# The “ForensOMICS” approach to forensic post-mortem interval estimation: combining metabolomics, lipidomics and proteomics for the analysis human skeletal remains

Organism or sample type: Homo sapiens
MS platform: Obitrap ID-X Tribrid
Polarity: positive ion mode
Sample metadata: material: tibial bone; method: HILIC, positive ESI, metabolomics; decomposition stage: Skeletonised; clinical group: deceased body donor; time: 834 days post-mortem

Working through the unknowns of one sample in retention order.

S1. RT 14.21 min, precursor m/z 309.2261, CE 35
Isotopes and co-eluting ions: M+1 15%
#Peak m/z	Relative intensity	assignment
59.0488	100	C3H7O+
78.9699	17
123.0811	18
200.0084	18
214.1108	17
Call: Tentatively PPG (5), CC(O)COC(C)COC(C)COC(C)COC(C)CO (C15H32O6, [M+H]+). Estimated probability 0.52.
Ranked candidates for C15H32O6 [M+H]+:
PPG (5), CC(O)COC(C)COC(C)COC(C)COC(C)CO 0.52
other 0.48

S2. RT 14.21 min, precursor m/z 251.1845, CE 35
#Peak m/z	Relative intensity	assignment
59.0488	100	C3H7O+
73.9500	9
98.9836	59
110.0878	9
128.9711	11
247.0689	9
Call: Tentatively Tetrapropylene glycol, CC(O)COC(C)COC(C)COC(C)CO (C12H26O5, [M+H]+). This scan alone may not settle the call. Estimated probability 0.64. The spectrum may be mixed.
Ranked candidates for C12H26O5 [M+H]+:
Tetrapropylene glycol, CC(O)COC(C)COC(C)COC(C)CO 0.64
CC(O)COC(C)COCC(C)OCC(C)O 0.05
other 0.31

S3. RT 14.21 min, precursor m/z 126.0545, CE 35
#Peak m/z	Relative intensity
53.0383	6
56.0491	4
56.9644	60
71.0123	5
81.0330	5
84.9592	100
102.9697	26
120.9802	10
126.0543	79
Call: The ion is C6H8NO2+. Some main peaks are unassigned, so the spectrum may be mixed. The spectrum may be mixed.

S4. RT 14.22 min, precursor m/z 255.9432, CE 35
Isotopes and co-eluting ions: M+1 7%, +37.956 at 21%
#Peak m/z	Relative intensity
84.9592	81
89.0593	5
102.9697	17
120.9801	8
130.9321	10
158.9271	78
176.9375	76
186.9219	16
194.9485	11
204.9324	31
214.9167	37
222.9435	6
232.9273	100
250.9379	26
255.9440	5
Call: Reads as inorganic or metal-containing ion. Estimated probability 0.80.

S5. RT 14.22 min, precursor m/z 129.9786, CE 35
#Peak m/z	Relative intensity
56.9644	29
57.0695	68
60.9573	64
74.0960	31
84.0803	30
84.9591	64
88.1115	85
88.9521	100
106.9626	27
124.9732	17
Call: Reads as inorganic or metal-containing ion. Estimated probability 0.80. The spectrum may be mixed.

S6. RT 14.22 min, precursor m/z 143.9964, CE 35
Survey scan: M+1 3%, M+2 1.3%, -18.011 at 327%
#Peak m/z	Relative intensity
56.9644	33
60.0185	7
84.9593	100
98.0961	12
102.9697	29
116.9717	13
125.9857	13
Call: Reads as inorganic or metal-containing ion. Estimated probability 0.80.

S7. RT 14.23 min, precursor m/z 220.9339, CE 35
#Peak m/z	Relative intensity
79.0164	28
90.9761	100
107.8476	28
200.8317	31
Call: Reads as inorganic or metal-containing ion. Estimated probability 0.65.

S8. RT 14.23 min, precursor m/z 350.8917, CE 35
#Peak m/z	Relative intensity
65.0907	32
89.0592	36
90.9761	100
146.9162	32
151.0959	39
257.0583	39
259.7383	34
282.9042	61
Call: Reads as inorganic or metal-containing ion. This scan alone may not settle the call. Estimated probability 0.78.

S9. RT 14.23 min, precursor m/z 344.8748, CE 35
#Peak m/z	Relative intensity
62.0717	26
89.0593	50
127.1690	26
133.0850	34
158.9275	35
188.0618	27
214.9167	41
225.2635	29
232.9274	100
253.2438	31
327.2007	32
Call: Reads as inorganic or metal-containing ion. This scan alone may not settle the call. Estimated probability 0.78. The spectrum may be mixed.

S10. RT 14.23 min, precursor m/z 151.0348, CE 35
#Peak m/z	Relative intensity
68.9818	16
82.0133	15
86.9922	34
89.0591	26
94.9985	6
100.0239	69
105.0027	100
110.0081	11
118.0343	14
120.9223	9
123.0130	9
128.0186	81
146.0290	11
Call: Reads as magnesium adduct ion (MgC5H7N2O2+). Estimated probability 0.79. The spectrum may be mixed.

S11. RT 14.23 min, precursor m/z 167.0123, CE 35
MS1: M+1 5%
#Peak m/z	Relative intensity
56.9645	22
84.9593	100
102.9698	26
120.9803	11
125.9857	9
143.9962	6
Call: Reads as calcium adduct ion (CaC5H7N2O2+). Estimated probability 0.75.

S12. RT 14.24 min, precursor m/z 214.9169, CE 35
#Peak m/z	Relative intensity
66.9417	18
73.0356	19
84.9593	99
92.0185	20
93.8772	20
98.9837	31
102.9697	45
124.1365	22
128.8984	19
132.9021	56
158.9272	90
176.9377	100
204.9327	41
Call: Reads as inorganic or metal-containing ion. Estimated probability 0.80.

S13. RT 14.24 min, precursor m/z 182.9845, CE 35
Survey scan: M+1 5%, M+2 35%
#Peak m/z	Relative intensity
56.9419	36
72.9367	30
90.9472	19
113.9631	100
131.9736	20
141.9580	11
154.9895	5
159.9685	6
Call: Reads as inorganic or metal-containing ion. Estimated probability 0.80.

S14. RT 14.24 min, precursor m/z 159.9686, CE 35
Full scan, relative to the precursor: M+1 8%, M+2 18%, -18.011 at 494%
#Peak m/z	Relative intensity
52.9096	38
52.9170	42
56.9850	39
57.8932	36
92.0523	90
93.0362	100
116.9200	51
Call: Reads as inorganic or metal-containing ion. Estimated probability 0.65.

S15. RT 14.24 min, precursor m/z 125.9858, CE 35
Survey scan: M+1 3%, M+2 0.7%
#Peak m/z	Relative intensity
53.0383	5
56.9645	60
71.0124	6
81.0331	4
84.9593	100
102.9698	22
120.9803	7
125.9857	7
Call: Reads as calcium adduct ion (CaC3H4NO2+). Estimated probability 0.65.

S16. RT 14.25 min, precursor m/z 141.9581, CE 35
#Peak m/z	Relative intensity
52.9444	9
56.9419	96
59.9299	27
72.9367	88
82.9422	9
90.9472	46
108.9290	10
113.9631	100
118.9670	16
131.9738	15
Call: Reads as inorganic or metal-containing ion. Estimated probability 0.80.

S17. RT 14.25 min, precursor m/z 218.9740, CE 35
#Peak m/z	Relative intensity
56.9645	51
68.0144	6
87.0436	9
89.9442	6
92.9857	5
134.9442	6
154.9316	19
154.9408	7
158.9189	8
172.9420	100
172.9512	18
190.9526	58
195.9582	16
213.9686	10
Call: Reads as inorganic or metal-containing ion. Estimated probability 0.80.

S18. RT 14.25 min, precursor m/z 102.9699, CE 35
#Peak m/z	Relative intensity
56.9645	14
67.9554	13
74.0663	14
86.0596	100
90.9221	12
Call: Precursor loses CH2O2 to 56.9645.

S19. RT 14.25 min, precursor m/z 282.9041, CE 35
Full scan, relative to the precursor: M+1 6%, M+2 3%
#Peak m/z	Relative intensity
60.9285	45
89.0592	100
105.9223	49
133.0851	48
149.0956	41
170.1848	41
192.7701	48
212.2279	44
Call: Reads as inorganic or metal-containing ion. This scan alone may not settle the call. Estimated probability 0.78.

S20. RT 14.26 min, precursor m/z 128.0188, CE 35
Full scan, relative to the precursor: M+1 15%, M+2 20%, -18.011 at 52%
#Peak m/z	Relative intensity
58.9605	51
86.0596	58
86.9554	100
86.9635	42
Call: Reads as inorganic or metal-containing ion. Estimated probability 0.80.

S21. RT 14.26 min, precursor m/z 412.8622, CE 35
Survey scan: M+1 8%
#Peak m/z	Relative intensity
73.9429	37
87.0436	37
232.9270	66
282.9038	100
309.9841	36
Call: Reads as inorganic or metal-containing ion. Estimated probability 0.65.

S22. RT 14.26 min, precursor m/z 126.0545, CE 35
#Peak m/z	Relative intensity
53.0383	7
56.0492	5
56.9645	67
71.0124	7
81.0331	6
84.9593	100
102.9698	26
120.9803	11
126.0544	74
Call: The ion is C6H8NO2+. Some main peaks are unassigned, so the spectrum may be mixed. The spectrum may be mixed.
